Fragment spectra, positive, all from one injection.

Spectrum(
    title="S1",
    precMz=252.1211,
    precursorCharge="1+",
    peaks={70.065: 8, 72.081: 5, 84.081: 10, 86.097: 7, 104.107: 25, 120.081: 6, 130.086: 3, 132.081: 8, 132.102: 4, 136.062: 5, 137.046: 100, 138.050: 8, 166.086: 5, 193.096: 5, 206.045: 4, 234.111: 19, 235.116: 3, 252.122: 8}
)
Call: Mass differences fit H2O to 234.111. Small ions: 104.107 C5H14NO+, 86.097 C5H12N+, 84.081 C5H10N+, 72.081 C4H10N+, 70.065 C4H8N+. Commonly read as 104.107 (choline), though other structures fit. No formula scored well. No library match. Eluted at 39 s.

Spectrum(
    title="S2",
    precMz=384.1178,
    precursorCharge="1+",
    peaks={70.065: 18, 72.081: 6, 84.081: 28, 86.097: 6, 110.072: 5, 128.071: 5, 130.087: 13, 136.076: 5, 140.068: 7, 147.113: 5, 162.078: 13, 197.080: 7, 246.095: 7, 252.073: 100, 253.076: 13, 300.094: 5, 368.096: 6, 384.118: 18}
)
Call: Small ions: 130.087 C6H12NO2+, 128.071 C6H10NO2+, 86.097 C5H12N+, 84.081 C5H10N+, 72.081 C4H10N+, 70.065 C4H8N+. Commonly read as 84.081 (lysine or pipecolate immonium), 70.065 (proline immonium), though other structures fit. No formula scored well. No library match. Eluted at 46 s.

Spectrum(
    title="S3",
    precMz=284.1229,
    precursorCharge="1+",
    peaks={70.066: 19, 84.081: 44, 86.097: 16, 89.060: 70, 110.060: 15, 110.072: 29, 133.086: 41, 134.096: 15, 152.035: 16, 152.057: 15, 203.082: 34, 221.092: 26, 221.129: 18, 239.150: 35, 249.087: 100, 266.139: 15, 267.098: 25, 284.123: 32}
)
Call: Best ion formula, uncertain: C12H18N3O5+. This scan alone may not settle the call. Eluted at 53 s.
Annotated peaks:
  70.066 C4H8N+
  84.081 C5H10N+
  86.097 C5H12N+
  89.060 C4H9O2+
  110.060 C6H8NO+
  110.072 C5H8N3+
  134.096 C9H12N+
  152.035 C7H6NO3+
  203.082 C11H11N2O2+
  221.092 C11H13N2O3+
  249.087 C12H13N2O4+
  267.098 C12H15N2O5+
  284.123 C12H18N3O5+ (precursor)

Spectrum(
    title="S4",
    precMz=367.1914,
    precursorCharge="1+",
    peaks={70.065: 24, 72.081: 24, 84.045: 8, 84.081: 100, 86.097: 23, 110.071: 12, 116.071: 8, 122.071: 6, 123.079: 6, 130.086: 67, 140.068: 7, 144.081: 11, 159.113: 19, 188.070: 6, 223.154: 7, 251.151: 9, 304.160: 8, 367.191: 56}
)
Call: Small ions: 144.081 C10H10N+, 122.071 C6H8N3+, 116.071 C5H10NO2+, 86.097 C5H12N+, 84.081 C5H10N+, 84.045 C4H6NO+, 72.081 C4H10N+, 70.065 C4H8N+. Commonly read as 86.097 (leucine or isoleucine immonium), 84.081 (lysine or pipecolate immonium), 70.065 (proline immonium), though other structures fit. No formula scored well. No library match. Eluted at 74 s.

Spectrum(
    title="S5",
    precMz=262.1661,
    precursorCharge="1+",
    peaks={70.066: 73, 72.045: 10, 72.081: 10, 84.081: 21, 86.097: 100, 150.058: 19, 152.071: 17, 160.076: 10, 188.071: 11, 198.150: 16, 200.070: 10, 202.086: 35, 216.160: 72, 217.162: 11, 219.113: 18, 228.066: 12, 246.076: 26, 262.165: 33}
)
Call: Best ion formula, uncertain: C12H24NO5+. Class: Carboxylic acids and derivatives. Eluted at 83 s.
Annotated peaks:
  70.066 C4H8N+
  72.045 C3H6NO+
  72.081 C4H10N+
  84.081 C5H10N+
  86.097 C5H12N+
  160.076 C10H10NO+
  198.150 C11H20NO2+
  216.160 C11H22NO3+
  262.165 C12H24NO5+ (precursor)

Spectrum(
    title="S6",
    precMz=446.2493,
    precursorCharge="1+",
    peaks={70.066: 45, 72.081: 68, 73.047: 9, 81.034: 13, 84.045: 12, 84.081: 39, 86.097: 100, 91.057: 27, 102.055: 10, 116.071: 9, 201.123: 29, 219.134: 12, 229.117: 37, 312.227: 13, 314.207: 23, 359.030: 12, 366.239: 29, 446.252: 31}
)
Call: Mass differences fit C5H8O4 to 314.207. Small ions: 116.071 C5H10NO2+, 102.055 C4H8NO2+, 86.097 C5H12N+, 84.081 C5H10N+, 84.045 C4H6NO+, 81.034 C5H5O+, 72.081 C4H10N+, 70.066 C4H8N+. Commonly read as 86.097 (leucine or isoleucine immonium), 84.081 (lysine or pipecolate immonium), 70.066 (proline immonium), though other structures fit. Tentative formulas, best first: C20H36N3O8+ (84% of fragment height). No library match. Eluted at 85 s.

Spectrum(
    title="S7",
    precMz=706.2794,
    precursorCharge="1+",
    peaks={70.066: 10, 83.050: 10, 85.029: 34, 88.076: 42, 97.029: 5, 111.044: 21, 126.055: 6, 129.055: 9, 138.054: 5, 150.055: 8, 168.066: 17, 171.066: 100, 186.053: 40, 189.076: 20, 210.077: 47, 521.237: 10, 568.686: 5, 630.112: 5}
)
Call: Small ions: 129.055 C6H9O3+, 111.044 C6H7O2+, 97.029 C5H5O2+, 88.076 C4H10NO+, 85.029 C4H5O2+, 83.050 C5H7O+, 70.066 C4H8N+. No formula scored well. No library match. Eluted at 89 s.

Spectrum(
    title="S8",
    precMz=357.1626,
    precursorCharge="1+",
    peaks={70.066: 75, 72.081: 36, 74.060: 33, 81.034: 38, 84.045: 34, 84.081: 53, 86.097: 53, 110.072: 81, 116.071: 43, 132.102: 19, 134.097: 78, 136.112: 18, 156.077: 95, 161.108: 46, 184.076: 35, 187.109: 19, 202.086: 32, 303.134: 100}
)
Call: Small ions: 161.108 C10H13N2+, 136.112 C9H14N+, 134.097 C9H12N+, 132.102 C6H14NO2+, 116.071 C5H10NO2+, 86.097 C5H12N+, 84.081 C5H10N+, 84.045 C4H6NO+, 81.034 C5H5O+, 74.060 C3H8NO+, 72.081 C4H10N+, 70.066 C4H8N+. Commonly read as 84.081 (lysine or pipecolate immonium), 84.045 (glutamate or glutamine fragment), 70.066 (proline immonium), though other structures fit. No formula scored well. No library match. Eluted at 90 s.

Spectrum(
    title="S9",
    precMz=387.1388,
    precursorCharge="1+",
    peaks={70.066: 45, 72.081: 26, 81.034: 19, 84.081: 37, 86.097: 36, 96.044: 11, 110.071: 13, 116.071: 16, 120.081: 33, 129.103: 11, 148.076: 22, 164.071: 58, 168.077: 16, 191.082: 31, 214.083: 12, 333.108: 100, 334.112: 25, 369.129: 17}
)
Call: Best ion formula, uncertain: C16H23N2O9+. This ion alone may not settle the call. Eluted at 91 s.
Annotated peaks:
  70.066 C4H8N+
  72.081 C4H10N+
  81.034 C5H5O+
  84.081 C5H10N+
  86.097 C5H12N+
  96.044 C5H6NO+
  116.071 C5H10NO2+
  120.081 C8H10N+
  129.103 C6H13N2O+
  148.076 C9H10NO+
  164.071 C9H10NO2+
  168.077 C9H12O3+•
  191.082 C10H11N2O2+
  214.083 C10H14O5+•
  333.108 C16H17N2O6+
  369.129 C16H21N2O8+

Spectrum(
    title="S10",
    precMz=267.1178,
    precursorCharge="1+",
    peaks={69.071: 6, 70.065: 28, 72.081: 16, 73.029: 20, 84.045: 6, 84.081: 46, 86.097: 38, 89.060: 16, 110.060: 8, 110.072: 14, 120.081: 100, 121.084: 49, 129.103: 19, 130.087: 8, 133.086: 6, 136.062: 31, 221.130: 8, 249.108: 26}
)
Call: Best ion formula, uncertain: C10H15N6O3+. Eluted at 93 s.
Annotated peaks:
  69.071 C5H9+
  70.065 C4H8N+
  72.081 C4H10N+
  73.029 C3H5O2+
  84.045 C4H6NO+
  84.081 C5H10N+
  86.097 C5H12N+
  89.060 C4H9O2+
  110.060 C6H8NO+
  110.072 C5H8N3+
  129.103 C6H13N2O+
  130.087 C6H12NO2+
  136.062 C5H6N5+

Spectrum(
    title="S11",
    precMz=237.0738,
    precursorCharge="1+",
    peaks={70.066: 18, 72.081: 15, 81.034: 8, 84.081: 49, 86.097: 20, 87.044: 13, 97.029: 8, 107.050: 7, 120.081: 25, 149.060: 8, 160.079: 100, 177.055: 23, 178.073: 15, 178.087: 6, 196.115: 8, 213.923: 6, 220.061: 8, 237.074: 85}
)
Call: Small ions: 107.050 C7H7O+, 87.044 C4H7O2+, 86.097 C5H12N+, 84.081 C5H10N+, 81.034 C5H5O+, 72.081 C4H10N+, 70.066 C4H8N+. Commonly read as 86.097 (leucine or isoleucine immonium), 84.081 (lysine or pipecolate immonium), 70.066 (proline immonium), though other structures fit. No formula scored well. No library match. Eluted at 95 s.

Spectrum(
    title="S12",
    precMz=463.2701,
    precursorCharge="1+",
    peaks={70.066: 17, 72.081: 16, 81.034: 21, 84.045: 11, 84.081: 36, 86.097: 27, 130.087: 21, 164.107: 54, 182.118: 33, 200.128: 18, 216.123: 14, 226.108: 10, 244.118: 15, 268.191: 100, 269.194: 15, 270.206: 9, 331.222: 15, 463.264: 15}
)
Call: Small ions: 130.087 C6H12NO2+, 86.097 C5H12N+, 84.081 C5H10N+, 84.045 C4H6NO+, 81.034 C5H5O+, 72.081 C4H10N+, 70.066 C4H8N+. Commonly read as 86.097 (leucine or isoleucine immonium), 84.081 (lysine or pipecolate immonium), 70.066 (proline immonium), though other structures fit. No formula scored well. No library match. Eluted at 97 s.

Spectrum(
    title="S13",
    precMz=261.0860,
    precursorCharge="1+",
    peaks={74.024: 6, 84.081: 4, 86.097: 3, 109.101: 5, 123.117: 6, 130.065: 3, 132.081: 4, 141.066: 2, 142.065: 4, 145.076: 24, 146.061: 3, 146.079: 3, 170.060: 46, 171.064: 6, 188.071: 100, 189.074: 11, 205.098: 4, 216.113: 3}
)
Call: [M+H]+ of C13H12N2O4, probably O=C(O)C1Cc2c([nH]c3ccccc23)C(C(=O)O)N1. Eluted at 97 s.
Candidates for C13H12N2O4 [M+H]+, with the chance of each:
  O=C(O)C1Cc2c([nH]c3ccccc23)C(C(=O)O)N1: 0.70
  something else: 0.30
Annotated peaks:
  74.024 C2H4NO2+
  142.065 C10H8N+
  145.076 C9H9N2+
  170.060 C11H8NO+
  188.071 C11H10NO2+
  205.098 C11H13N2O2+

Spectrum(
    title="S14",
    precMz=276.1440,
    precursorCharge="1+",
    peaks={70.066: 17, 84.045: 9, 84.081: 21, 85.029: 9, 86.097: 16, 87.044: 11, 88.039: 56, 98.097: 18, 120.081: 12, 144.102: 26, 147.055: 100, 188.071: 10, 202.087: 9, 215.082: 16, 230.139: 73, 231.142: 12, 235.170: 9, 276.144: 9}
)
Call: Ion C12H22NO6+, likely [M+H]+ of C12H21NO6; structure open. Class: Carboxylic acids and derivatives. Eluted at 98 s.
Annotated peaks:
  70.066 C4H8N+
  84.045 C4H6NO+
  84.081 C5H10N+
  85.029 C4H5O2+
  86.097 C5H12N+
  87.044 C4H7O2+
  88.039 C3H6NO2+
  98.097 C6H12N+
  120.081 C8H10N+
  144.102 C7H14NO2+
  188.071 C11H10NO2+
  230.139 C11H20NO4+
  276.144 C12H22NO6+ (precursor)

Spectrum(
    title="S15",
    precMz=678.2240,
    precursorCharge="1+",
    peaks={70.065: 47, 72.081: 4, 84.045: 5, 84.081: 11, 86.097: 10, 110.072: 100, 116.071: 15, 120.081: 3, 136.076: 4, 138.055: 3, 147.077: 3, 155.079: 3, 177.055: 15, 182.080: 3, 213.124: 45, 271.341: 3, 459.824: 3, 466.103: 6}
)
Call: Small ions: 116.071 C5H10NO2+, 86.097 C5H12N+, 84.081 C5H10N+, 84.045 C4H6NO+, 70.065 C4H8N+. Commonly read as 70.065 (proline immonium), though other structures fit. No formula scored well. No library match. Eluted at 109 s.

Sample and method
Sample origin: Mus musculus
Instrument: Q Exactive
Sample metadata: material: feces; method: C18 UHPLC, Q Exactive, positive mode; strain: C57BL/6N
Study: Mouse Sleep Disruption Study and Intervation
Tags: Sleep Disruption
